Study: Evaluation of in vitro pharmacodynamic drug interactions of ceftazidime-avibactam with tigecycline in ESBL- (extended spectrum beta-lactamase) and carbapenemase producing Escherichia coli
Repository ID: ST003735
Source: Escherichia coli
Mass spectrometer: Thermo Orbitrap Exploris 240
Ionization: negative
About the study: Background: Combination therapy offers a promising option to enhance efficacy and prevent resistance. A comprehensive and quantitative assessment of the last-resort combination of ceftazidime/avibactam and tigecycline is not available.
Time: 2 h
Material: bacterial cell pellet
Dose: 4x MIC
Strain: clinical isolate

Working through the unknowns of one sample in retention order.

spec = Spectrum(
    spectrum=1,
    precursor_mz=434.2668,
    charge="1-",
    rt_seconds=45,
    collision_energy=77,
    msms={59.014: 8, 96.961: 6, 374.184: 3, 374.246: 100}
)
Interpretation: C23H36N3O5-; most likely C21H33N3O3 as [M+CH3COO]-. No structure assigned.
Annotated peaks: 374.246 = C21H32N3O3- | 59.014 = C2H3O2-
Possible structures for C21H33N3O3 [M+CH3COO]- (probability): 0.49 CC(C)(C)C(=O)Nc1cc(NC(=O)C(C)(C)C)cc(NC(=O)C(C)(C)C)c1 | 0.04 N-[3,5-bis(3-methylbutanoylamino)phenyl]-3-methylbutanamide, CC(C)CC(=O)Nc1cc(NC(=O)CC(C)C)cc(NC(=O)CC(C)C)c1 | 0.47 other

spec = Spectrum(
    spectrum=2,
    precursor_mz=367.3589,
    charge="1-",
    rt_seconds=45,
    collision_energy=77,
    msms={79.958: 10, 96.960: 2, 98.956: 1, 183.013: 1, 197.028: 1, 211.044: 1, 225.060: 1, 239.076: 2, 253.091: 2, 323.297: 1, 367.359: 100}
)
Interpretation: Tentative composition C24H47O2-.

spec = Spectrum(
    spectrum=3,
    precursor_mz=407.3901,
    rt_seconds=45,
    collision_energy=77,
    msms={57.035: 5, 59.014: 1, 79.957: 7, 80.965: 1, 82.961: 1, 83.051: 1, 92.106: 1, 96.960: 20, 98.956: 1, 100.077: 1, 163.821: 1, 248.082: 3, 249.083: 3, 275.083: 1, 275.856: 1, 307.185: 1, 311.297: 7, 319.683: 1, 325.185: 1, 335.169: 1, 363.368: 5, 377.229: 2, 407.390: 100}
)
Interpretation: Tentative composition C27H51O2-.

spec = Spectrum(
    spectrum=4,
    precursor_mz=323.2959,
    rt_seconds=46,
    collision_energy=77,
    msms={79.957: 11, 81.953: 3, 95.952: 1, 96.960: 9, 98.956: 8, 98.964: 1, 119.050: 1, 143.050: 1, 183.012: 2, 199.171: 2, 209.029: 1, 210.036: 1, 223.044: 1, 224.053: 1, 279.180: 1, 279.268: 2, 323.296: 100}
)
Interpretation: Composition C21H39O2-; not identified further. This scan alone may not settle the call.

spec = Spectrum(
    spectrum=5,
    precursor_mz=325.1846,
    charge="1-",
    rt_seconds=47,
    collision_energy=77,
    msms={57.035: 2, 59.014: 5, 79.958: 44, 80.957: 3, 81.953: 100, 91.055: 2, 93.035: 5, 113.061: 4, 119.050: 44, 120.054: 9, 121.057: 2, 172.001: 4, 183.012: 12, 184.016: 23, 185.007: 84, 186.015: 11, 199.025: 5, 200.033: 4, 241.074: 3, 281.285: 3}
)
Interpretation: C18H29O3S-; most likely C18H30O3S as [M-H]-. No structure assigned. Some main peaks are unassigned, so the spectrum may be mixed.

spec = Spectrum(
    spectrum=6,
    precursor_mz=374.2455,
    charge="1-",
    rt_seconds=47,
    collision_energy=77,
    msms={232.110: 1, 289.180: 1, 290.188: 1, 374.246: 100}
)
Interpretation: C21H32N3O3-; most likely C21H33N3O3 as [M-H]-. No structure assigned.
Annotated peaks: 374.246 = C21H32N3O3- (precursor) | 290.188 = C16H24N3O2- | 289.180 = C16H23N3O2-• | 232.110 = C12H14N3O2-
Possible structures for C21H33N3O3 [M-H]- (probability): 0.46 CC(C)(C)C(=O)Nc1cc(NC(=O)C(C)(C)C)cc(NC(=O)C(C)(C)C)c1 | 0.07 CC(C)(C)C(=O)Nc1ccc(NC(=O)C(C)(C)C)c(NC(=O)C(C)(C)C)c1 | 0.05 N-[3,5-bis(2-methylbutanoylamino)phenyl]-2-methylbutanamide, CCC(C)C(=O)Nc1cc(NC(=O)C(C)CC)cc(NC(=O)C(C)CC)c1 | 0.42 other

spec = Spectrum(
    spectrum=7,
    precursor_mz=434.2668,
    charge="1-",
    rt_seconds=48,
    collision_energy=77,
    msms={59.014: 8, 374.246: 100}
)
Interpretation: Tentative composition C23H36N3O5-.
Annotated peaks: 374.246 = C21H32N3O3- | 59.014 = C2H3O2-

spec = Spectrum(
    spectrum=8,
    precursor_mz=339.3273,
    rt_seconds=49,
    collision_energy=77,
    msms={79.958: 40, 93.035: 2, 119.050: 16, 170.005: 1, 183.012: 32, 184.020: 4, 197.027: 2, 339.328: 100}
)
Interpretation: Tentative composition C22H43O2-. The spectrum may be mixed.

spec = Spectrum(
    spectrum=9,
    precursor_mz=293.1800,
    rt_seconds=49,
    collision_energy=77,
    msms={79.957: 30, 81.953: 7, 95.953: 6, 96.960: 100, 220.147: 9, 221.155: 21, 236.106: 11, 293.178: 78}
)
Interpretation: [M-H]- of C14H30O4S; a weak lead is Myristyl sulfate, CCCCCCCCCCCCCCOS(=O)(=O)O or something close to it.
Annotated peaks: 293.178 = C14H29O4S- (precursor) | 221.155 = C14H21O2- | 96.960 = HO4S-
Possible structures for C14H30O4S [M-H]- (probability): 0.51 Myristyl sulfate, CCCCCCCCCCCCCCOS(=O)(=O)O | 0.11 sodium-tetradecyl-sulfate, CCCCC(CC)CCC(CC(C)C)OS(=O)(=O)O | 0.38 other

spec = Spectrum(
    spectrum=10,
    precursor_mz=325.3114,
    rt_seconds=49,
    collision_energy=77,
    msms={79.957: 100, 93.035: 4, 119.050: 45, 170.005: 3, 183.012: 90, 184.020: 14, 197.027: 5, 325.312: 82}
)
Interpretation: Tentative composition C21H41O2-. The spectrum may be mixed.

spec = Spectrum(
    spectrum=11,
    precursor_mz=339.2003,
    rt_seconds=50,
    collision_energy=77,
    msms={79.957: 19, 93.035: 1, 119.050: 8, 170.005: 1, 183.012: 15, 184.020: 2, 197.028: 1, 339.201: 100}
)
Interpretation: Reads as calcium adduct ion (CaC13H35N2O3S-).

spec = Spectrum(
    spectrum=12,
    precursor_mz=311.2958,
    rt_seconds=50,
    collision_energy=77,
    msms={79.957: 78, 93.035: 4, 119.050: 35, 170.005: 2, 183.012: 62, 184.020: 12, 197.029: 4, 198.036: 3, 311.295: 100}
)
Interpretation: C20H39O2-; most likely C20H40O2 as [M-H]-. No structure assigned. The spectrum may be mixed.

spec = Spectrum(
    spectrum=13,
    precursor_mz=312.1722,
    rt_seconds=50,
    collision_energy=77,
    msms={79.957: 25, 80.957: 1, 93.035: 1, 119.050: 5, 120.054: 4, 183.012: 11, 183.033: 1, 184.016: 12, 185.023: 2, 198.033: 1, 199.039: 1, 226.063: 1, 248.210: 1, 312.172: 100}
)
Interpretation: C17H27O3S-; most likely C17H28O3S as [M-H]-. No structure assigned. The selected precursor is its M+1 isotope peak.

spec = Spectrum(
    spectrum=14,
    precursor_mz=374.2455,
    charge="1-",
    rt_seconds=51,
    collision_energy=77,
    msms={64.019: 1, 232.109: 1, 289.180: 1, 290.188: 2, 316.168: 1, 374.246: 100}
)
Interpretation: Tentative composition C21H32N3O3-.
Annotated peaks: 374.246 = C21H32N3O3- (precursor) | 316.168 = C17H22N3O3- | 290.188 = C16H24N3O2- | 289.180 = C16H23N3O2-• | 232.109 = C12H14N3O2- | 64.019 = C4H2N-

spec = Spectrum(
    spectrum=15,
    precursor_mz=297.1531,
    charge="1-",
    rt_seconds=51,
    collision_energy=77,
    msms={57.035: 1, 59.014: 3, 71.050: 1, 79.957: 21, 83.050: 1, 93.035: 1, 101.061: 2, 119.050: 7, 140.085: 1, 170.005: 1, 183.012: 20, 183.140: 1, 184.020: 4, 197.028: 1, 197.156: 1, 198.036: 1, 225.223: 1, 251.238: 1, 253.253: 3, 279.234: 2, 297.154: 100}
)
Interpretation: [M-H]- of C16H26O3S; a weak lead is 4-decan-3-ylbenzenesulfonic acid, CCCCCCCC(CC)c1ccc(S(=O)(=O)O)cc1 or something close to it. Likely class: Benzene and substituted derivatives. The spectrum may be mixed.
Annotated peaks: 297.154 = C16H25O3S- (precursor) | 197.156 = C12H21O2- | 197.028 = C9H9O3S- | 184.020 = C8H8O3S-• | 183.012 = C8H7O3S- | 119.050 = C8H7O- | 101.061 = C5H9O2- | 93.035 = C6H5O- | 59.014 = C2H3O2-
Possible structures for C16H26O3S [M-H]- (probability): 0.26 4-decan-3-ylbenzenesulfonic acid, CCCCCCCC(CC)c1ccc(S(=O)(=O)O)cc1 | 0.13 4-decan-5-ylbenzenesulfonic acid, CCCCCC(CCCC)c1ccc(S(=O)(=O)O)cc1 | 0.10 C10-LAS, CCCCCCC(CCC)c1ccc(S(=O)(=O)O)cc1 | 0.09 4-decan-2-ylbenzenesulfonic acid, CCCCCCCCC(C)c1ccc(S(=O)(=O)O)cc1 | 0.42 other

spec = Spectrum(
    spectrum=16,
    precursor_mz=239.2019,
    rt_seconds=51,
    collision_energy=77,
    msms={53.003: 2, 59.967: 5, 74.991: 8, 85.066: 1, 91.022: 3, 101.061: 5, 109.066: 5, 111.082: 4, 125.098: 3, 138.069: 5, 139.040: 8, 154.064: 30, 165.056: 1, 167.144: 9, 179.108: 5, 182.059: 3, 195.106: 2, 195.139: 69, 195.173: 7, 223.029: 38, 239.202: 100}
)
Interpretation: Unknown. The spectrum may be mixed.

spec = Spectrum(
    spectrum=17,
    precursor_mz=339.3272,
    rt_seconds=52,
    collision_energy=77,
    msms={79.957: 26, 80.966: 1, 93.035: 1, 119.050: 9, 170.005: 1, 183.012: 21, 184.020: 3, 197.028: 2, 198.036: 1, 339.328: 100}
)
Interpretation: Tentative composition C22H43O2-.

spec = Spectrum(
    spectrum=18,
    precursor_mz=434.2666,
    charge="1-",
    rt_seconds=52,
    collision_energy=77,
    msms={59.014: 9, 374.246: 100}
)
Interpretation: Tentative composition C23H36N3O5-.
Annotated peaks: 374.246 = C21H32N3O3- | 59.014 = C2H3O2-

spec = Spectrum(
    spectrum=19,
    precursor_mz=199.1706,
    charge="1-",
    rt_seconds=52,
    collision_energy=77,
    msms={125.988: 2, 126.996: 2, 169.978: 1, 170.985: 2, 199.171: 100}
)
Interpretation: Composition C12H23O2-; not identified further.
